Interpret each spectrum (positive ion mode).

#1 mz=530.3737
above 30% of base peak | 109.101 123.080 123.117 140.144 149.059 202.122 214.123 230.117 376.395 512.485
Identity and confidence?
By mass alone: 140.144 C9H18N+, 123.117 C9H15+, 109.101 C8H13+. No confident formula. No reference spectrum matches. Retention time: 2630 s.

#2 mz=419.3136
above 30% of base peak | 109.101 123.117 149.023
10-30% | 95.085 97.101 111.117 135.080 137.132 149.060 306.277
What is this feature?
Ion formula probably C26H43O4+. Retention time: 2650 s.
Assigned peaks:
- 149.060: C9H9O2+
- 149.023: C8H5O3+
- 137.132: C10H17+
- 135.080: C9H11O+
- 123.117: C9H15+
- 111.117: C8H15+
- 109.101: C8H13+
- 97.101: C7H13+
- 95.085: C7H11+

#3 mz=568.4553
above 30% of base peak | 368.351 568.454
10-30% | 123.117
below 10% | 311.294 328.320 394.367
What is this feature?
C33H62NO6+; most likely C33H61NO6 as [M+H]+. No structure assigned. Retention time: 2645 s.
Ranked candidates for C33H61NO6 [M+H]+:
- 21% CCCCCCCCCCCCCCCCCC(=O)OCCN1C(C)(C)CC(OC(=O)CCC(=O)O)CC1(C)C (in silico)
- 79% other
Assigned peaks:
- 568.454: precursor
- 394.367: C25H48NO2+
- 368.351: C23H46NO2+
- 328.320: C20H42NO2+
- 311.294: C20H39O2+
- 123.117: C9H15+

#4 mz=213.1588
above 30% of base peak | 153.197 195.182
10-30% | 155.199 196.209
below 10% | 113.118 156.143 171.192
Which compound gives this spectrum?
Ion formula C11H21N2O2+; adduct and structure open. A better scan would help confirm this. Some main peaks are unassigned, so the spectrum may be mixed. Retention time: 2640 s.

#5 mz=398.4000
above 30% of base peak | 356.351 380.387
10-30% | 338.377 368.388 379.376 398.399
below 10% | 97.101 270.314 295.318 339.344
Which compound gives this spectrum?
Ion formula probably C25H52NO2+. Retention time: 2641 s.
Assigned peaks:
- 398.399: precursor
- 380.387: C25H50NO+
- 368.388: C24H50NO+
- 356.351: C22H46NO2+
- 338.377: C23H48N+
- 270.314: C18H40N+

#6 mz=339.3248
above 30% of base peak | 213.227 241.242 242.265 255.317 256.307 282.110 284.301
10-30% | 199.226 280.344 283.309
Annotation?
Ion formula C22H43O2+; adduct and structure open. A better scan would help confirm this. Some main peaks are unassigned, so the spectrum may be mixed. Retention time: 2646 s.

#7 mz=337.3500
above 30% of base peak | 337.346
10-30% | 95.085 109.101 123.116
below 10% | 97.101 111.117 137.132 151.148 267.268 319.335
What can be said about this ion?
By mass alone: 137.132 C10H17+, 123.116 C9H15+, 111.117 C8H15+, 109.101 C8H13+, 97.101 C7H13+, 95.085 C7H11+. No confident formula. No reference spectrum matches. Retention time: 2635 s.

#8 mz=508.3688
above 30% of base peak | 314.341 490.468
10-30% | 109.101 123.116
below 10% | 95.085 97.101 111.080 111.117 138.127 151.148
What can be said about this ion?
By mass alone: 151.148 C11H19+, 138.127 C9H16N+, 123.116 C9H15+, 111.117 C8H15+, 109.101 C8H13+, 97.101 C7H13+, 95.085 C7H11+. No confident formula. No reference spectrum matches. Retention time: 2630 s.

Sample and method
Organism or sample type: Homo sapiens
Instrument: LTQ Orbitrap Velos
Treatment: mock infection
Time: 0 h
Material: primary human airway epithelial cells
Method: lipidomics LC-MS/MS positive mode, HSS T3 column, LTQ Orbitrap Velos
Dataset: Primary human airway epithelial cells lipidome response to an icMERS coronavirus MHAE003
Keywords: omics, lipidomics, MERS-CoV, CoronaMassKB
